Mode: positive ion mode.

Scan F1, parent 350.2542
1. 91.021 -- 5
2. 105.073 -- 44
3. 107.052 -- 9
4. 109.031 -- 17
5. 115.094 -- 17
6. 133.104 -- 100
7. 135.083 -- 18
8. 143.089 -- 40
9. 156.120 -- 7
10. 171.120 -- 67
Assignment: Formula candidates: C18H40NOS2+ 0.10. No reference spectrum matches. Eluted at 9.0 min.

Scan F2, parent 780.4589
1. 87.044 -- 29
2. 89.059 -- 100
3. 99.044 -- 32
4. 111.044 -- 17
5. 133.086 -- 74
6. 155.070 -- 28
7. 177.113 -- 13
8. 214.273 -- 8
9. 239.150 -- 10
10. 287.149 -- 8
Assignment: Low-mass fragments fit 155.070 C8H11O3+, 133.086 C6H13O3+, 111.044 C6H7O2+, 99.044 C5H7O2+, 89.059 C4H9O2+, 87.044 C4H7O2+. Often a marker: 133.086 (polyethylene glycol unit), 89.059 (polyethylene glycol unit); isomers are possible. No formula scored well. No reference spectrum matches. Eluted at 4.6 min.

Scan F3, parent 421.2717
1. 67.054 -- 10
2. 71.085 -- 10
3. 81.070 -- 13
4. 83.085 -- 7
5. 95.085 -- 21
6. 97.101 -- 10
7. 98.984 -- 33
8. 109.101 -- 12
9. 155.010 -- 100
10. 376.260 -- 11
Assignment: Ion formula probably C21H42O6P+. Eluted at 9.3 min.
Assigned peaks: 67.054 = C5H7+; 71.085 = C5H11+; 81.070 = C6H9+; 83.085 = C6H11+; 95.085 = C7H11+; 97.101 = C7H13+; 98.984 = H4O4P+; 109.101 = C8H13+; 155.010 = C3H8O5P+
Candidates for C21H41O6P [M+H]+, with the chance of each: CPA(18:0/0:0), CCCCCCCCCCCCCCCCCC(=O)OCC1COP(=O)(O)O1 0.32; other 0.68

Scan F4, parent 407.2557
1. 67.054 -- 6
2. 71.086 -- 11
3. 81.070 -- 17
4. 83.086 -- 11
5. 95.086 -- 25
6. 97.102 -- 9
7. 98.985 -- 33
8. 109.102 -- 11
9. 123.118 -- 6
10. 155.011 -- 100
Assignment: Composition C20H40O6P+; not identified further. Class: Glycerophospholipids. Eluted at 8.6 min.
Assigned peaks: 67.054 = C5H7+; 71.086 = C5H11+; 81.070 = C6H9+; 83.086 = C6H11+; 95.086 = C7H11+; 97.102 = C7H13+; 98.985 = H4O4P+; 109.102 = C8H13+; 123.118 = C9H15+

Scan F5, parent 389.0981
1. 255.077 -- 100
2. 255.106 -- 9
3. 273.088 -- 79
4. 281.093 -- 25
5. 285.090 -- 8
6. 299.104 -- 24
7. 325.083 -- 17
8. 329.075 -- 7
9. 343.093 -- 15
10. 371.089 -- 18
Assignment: Ion formula probably C18H17N2O8+. Eluted at 5.0 min.
Assigned peaks: 255.077 = C14H11N2O3+; 273.088 = C14H13N2O4+; 281.093 = C16H13N2O3+; 325.083 = C17H13N2O5+ loss of CH2O2 + H2O; 343.093 = C17H15N2O6+ loss of CH2O2
Candidates for C18H16N2O8 [M+H]+, with the chance of each: Betanidin, O=C(O)C1=NC(C(=O)O)CC(C=CN2c3cc(O)c(O)cc3CC2C(=O)O)=C1 0.20; other 0.80

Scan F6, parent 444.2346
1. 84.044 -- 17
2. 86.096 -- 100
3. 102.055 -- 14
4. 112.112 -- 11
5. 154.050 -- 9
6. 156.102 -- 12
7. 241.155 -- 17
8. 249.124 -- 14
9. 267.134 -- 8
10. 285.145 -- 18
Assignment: Ion formula probably C20H34N3O8+. Eluted at 4.9 min.
Assigned peaks: 84.044 = C4H6NO+; 86.096 = C5H12N+; 102.055 = C4H8NO2+; 112.112 = C7H14N+; 154.050 = C7H8NO3+; 156.102 = C8H14NO2+; 241.155 = C12H21N2O3+; 267.134 = C13H19N2O4+; 285.145 = C13H21N2O5+

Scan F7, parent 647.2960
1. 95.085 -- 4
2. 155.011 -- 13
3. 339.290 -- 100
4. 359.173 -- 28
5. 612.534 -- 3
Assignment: Ion formula probably C27H53O13P2+. Class: Glycerophospholipids. Eluted at 8.8 min.
Assigned peaks: 155.011 = C3H8O5P+; 339.290 = C21H39O3+; 359.173 = C14H33O6P2+
Candidates for C27H52O13P2 [M+H]+, with the chance of each: CCCCCCCCCCCC=CCCCCC(=O)OC(COC(=O)CC)COP(=O)(O)OCC(O)COP(=O)(O)O 0.26; CCCCCCCCC=CCCCCCCCC(=O)OC(COC(=O)CC)COP(=O)(O)OCC(O)COP(=O)(O)O 0.06; CCCCCCC=CCCCCCCCCCC(=O)OC(COC(=O)CC)COP(=O)(O)OCC(O)COP(=O)(O)O 0.04; other 0.64

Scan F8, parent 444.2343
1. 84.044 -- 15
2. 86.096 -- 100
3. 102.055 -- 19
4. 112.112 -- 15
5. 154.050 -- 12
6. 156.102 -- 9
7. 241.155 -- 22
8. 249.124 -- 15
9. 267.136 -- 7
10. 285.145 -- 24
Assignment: Ion formula probably C20H34N3O8+. Eluted at 5.7 min.
Assigned peaks: 84.044 = C4H6NO+; 86.096 = C5H12N+; 102.055 = C4H8NO2+; 112.112 = C7H14N+; 154.050 = C7H8NO3+; 156.102 = C8H14NO2+; 241.155 = C12H21N2O3+

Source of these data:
Species: Amycolatopsis japonicum
MS platform: Orbitrap ID-X
Preparation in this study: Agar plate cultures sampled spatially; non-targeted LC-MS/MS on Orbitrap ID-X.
Setting: agar plate
Data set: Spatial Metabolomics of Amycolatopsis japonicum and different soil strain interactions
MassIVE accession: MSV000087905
